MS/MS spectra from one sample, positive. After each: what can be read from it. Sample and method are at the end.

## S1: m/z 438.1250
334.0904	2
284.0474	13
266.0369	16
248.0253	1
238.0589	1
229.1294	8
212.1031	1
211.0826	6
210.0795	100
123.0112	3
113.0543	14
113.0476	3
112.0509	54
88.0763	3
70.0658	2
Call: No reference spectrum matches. Ranked ion formulas (unconfirmed): C17H20N5O9+ (score 0.15, explains 82%). Small ions: 112.0509 C4H6N3O+. RT = 1.4 min

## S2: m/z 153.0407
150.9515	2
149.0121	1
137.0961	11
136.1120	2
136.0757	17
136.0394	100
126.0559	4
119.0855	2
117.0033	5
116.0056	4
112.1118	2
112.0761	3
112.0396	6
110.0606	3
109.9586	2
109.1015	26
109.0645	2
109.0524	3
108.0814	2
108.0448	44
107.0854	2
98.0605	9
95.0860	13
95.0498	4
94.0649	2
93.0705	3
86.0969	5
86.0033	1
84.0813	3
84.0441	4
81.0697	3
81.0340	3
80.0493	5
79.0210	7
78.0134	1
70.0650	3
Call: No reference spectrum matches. Formula: undetermined. Small ions: 112.0396 C5H6NO2+, 108.0448 C6H6NO+, 98.0605 C5H8NO+. RT = 1.4 min

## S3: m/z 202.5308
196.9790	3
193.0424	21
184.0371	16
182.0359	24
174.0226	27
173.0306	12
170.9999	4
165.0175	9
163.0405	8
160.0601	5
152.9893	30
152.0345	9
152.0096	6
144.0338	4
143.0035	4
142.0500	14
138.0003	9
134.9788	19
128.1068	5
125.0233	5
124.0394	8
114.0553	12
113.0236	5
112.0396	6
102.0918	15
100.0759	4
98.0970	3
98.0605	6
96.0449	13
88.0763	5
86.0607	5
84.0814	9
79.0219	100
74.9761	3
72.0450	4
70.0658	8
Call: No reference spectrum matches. Formula: undetermined. RT = 1.4 min

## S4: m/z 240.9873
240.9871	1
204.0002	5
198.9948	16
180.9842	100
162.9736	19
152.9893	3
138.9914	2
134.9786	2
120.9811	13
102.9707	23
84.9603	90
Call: Reads as inorganic or metal-containing ion. RT = 1.4 min

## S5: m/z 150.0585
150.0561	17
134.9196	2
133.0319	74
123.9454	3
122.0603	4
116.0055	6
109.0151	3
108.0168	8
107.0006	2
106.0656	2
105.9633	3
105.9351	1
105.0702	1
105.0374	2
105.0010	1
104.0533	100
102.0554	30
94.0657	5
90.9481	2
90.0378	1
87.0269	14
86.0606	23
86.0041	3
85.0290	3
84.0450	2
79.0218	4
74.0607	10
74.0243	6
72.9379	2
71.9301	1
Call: [M+H]+ of C5H11NO2S, probably Methionine, CSCCC(N)C(=O)O. Class: Carboxylic acids and derivatives. RT = 1.5 min.
Possible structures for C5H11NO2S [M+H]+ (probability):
  Methionine, CSCCC(N)C(=O)O: 0.90
  something else: 0.10
Fragment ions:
  m/z 74.0243 C2H4NO2+ (loss of C3H8S)
  m/z 74.0607 C3H8NO+ (loss of C2H4OS)
  m/z 86.0606 C4H8NO+ (loss of CH4OS)
  m/z 87.0269 C4H7S+ (loss of CH5NO2)
  m/z 102.0554 C4H8NO2+ (loss of CH4S)
  m/z 104.0533 C4H10NS+ (loss of CH2O2)
  m/z 133.0319 C5H9O2S+ (loss of NH3)

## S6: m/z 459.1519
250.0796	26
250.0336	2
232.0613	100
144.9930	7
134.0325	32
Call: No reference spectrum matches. Ranked ion formulas (unconfirmed): C16H28N4NaO8S+ (score 0.10, explains 100%). RT = 1.5 min

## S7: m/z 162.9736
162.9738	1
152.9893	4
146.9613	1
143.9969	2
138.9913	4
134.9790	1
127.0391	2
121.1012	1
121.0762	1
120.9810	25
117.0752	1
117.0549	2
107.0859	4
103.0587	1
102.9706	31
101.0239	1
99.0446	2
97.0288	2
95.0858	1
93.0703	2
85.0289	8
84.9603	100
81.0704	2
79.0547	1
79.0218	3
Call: Likely calcium adduct ion: CaC3H7O3S+. RT = 1.5 min

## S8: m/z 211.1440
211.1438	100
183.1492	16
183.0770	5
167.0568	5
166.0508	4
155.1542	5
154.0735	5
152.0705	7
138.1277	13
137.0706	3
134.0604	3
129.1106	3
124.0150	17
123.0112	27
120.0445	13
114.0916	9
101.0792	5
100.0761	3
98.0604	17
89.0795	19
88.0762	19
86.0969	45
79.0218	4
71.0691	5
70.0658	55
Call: Tentatively Cyclo(proline-leucine), CC(C)CC1NC(=O)C2CCCN2C1=O or a related isomer (C11H18N2O2, [M+H]+). Class: Carboxylic acids and derivatives. RT = 1.5 min.
Possible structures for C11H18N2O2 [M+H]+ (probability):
  Cyclo(proline-leucine), CC(C)CC1NC(=O)C2CCCN2C1=O: 0.39
  something else: 0.61
Fragment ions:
  m/z 70.0658 C4H8N+ (loss of C7H11NO2)
  m/z 86.0969 C5H12N+ (loss of C6H7NO2)
  m/z 88.0762 C4H10NO+ (loss of C7H9NO)
  m/z 98.0604 C5H8NO+ (loss of C6H11NO)
  m/z 100.0761 C5H10NO+ (loss of C6H9NO)
  m/z 114.0916 C6H12NO+ (loss of C5H7NO)
  m/z 134.0604 C8H8NO+ (loss of C3H11NO)
  m/z 137.0706 C7H9N2O+ (loss of C4H10O)
  m/z 138.1277 C9H16N+ (loss of C2H3NO2)
  m/z 152.0705 C8H10NO2+ (loss of C3H9N)
  m/z 155.1542 C9H19N2+ (loss of C2O2)
  m/z 183.1492 C10H19N2O+ (loss of CO)
  m/z 211.1438 C11H19N2O2+ precursor

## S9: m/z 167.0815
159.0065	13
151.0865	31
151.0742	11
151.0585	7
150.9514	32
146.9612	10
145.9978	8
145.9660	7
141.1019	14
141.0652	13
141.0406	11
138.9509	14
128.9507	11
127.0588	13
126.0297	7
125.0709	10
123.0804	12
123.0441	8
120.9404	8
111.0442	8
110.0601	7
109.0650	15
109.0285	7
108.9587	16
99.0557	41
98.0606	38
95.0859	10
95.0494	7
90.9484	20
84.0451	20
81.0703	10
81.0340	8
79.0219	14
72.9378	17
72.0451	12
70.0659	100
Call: Ion formula probably C8H11N2O2+. Another ion of the same compound would help confirm this. RT = 1.5 min.
Fragment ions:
  m/z 70.0659 C4H8N+ (loss of C4H3NO2)
  m/z 72.0451 C3H6NO+ (loss of C5H5NO)
  m/z 81.0340 C5H5O+ (loss of C3H6N2O)
  m/z 81.0703 C6H9+ (loss of C2H2N2O2)
  m/z 84.0451 C4H6NO+ (loss of C4H5NO)
  m/z 95.0494 C6H7O+ (loss of C2H4N2O)
  m/z 95.0859 C7H11+ (loss of CN2O2)
  m/z 98.0606 C5H8NO+ (loss of C3H3NO)
  m/z 99.0557 C4H7N2O+ (loss of C4H4O)
  m/z 109.0285 C6H5O2+ (loss of C2H6N2)
  m/z 109.0650 C7H9O+ (loss of CH2N2O)
  m/z 110.0601 C6H8NO+ (loss of C2H3NO)
  m/z 111.0442 C6H7O2+ (loss of C2H4N2)
  m/z 123.0441 C7H7O2+ (loss of CH4N2)
  m/z 125.0709 C6H9N2O+ (loss of C2H2O)
  m/z 141.0652 C6H9N2O2+ (loss of C2H2)

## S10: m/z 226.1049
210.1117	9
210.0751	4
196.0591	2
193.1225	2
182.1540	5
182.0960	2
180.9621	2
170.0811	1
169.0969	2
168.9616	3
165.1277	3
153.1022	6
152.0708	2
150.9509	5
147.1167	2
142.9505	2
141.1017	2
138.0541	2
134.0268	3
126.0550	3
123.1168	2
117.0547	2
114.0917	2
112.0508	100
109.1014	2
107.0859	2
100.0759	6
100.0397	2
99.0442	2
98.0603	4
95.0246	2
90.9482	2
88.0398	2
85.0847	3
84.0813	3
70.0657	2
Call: Ion formula probably C9H17NNaO4+. A better scan would help confirm this. RT = 1.6 min

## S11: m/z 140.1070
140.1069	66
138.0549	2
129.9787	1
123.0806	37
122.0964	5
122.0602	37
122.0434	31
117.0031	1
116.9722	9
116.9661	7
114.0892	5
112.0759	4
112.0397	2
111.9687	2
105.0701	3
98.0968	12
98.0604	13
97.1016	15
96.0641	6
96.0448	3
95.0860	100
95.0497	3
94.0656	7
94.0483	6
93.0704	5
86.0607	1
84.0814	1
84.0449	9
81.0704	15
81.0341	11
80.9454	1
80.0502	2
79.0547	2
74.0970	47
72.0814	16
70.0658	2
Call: Ion C8H14NO+, likely [M+H]+ of C8H13NO; structure open. RT = 1.6 min.
Fragment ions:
  m/z 72.0814 C4H10N+ (loss of C4H4O)
  m/z 74.0970 C4H12N+ (loss of C4H2O)
  m/z 81.0341 C5H5O+ (loss of C3H9N)
  m/z 81.0704 C6H9+ (loss of C2H5NO)
  m/z 84.0449 C4H6NO+ (loss of C4H8)
  m/z 93.0704 C7H9+ (loss of CH5NO)
  m/z 94.0656 C6H8N+ (loss of C2H6O)
  m/z 95.0860 C7H11+ (loss of CH3NO)
  m/z 97.1016 C7H13+ (loss of HNCO)
  m/z 98.0604 C5H8NO+ (loss of C3H6)
  m/z 98.0968 C6H12N+ (loss of C2H2O)
  m/z 112.0759 C6H10NO+ (loss of C2H4)
  m/z 122.0964 C8H12N+ (loss of H2O)
  m/z 123.0806 C8H11O+ (loss of NH3)
  m/z 140.1069 C8H14NO+ precursor

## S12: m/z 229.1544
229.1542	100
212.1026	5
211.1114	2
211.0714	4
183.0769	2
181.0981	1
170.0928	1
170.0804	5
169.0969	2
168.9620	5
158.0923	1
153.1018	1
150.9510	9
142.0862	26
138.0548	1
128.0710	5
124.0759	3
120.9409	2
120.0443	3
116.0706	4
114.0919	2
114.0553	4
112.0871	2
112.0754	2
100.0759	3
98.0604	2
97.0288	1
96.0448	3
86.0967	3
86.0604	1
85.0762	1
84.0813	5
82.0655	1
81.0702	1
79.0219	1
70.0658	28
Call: Ion formula probably C11H21N2O3+. RT = 1.6 min.
Fragment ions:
  m/z 70.0658 C4H8N+ (loss of C7H13NO3)
  m/z 81.0702 C6H9+ (loss of C5H12N2O3)
  m/z 84.0813 C5H10N+ (loss of C6H11NO3)
  m/z 86.0604 C4H8NO+ (loss of C7H13NO2)
  m/z 86.0967 C5H12N+ (loss of C6H9NO3)
  m/z 96.0448 C5H6NO+ (loss of C6H15NO2)
  m/z 97.0288 C5H5O2+ (loss of C6H16N2O)
  m/z 98.0604 C5H8NO+ (loss of C6H13NO2)
  m/z 100.0759 C5H10NO+ (loss of C6H11NO2)
  m/z 112.0754 C6H10NO+ (loss of C5H11NO2)
  m/z 114.0553 C5H8NO2+ (loss of C6H13NO)
  m/z 114.0919 C6H12NO+ (loss of C5H9NO2)
  m/z 116.0706 C5H10NO2+ (loss of C6H11NO)
  m/z 120.0443 C7H6NO+ (loss of C4H15NO2)
  m/z 124.0759 C7H10NO+ (loss of C4H11NO2)
  m/z 128.0710 C6H10NO2+ (loss of C5H11NO)
  m/z 142.0862 C7H12NO2+ (loss of C4H9NO)
  m/z 153.1018 C8H13N2O+ (loss of C3H8O2)
  m/z 169.0969 C8H13N2O2+ (loss of C3H8O)
  m/z 229.1542 C11H21N2O3+ precursor

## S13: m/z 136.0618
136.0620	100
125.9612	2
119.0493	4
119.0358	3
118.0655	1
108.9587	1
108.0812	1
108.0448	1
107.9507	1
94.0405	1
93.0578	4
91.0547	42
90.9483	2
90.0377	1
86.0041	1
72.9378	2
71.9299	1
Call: Ion formula C5H6N5+; adduct and structure open. RT = 1.6 min

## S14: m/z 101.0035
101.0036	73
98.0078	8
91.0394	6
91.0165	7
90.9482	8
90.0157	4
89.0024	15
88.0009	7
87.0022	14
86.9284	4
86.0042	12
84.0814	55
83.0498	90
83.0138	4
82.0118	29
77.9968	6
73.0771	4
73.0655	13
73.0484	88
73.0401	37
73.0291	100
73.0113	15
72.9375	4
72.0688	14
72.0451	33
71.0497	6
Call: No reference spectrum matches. Formula: undetermined. RT = 1.7 min

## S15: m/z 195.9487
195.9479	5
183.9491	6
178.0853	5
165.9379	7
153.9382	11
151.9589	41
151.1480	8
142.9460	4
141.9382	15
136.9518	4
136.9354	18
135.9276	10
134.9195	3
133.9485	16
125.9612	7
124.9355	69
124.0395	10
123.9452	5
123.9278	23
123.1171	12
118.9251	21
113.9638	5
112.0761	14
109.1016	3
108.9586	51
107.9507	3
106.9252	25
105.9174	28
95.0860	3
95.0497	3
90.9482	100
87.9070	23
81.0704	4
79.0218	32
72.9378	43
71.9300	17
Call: Reads as inorganic or metal-containing ion. RT = 1.7 min

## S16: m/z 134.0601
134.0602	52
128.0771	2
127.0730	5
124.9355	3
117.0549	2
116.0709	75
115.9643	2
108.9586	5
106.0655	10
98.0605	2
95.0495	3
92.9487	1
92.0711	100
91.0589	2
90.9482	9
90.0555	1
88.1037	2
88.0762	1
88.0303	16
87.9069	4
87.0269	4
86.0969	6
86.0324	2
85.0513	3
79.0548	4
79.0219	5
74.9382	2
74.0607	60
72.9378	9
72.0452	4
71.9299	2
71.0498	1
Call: Ion formula probably C8H8NO+. Some main peaks are unassigned, so the spectrum may be mixed. RT = 1.7 min

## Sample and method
Source: Streptomyces scabiei
Instrument: Q Exactive
Extract: ethyl acetate
Strain: 87.22
Medium: modified MYM agar
Genotype: wild type
Dataset: Streptomyces scabiei 87.22 MYMm/YMSm/OBA positive and negative ionization mode
MassIVE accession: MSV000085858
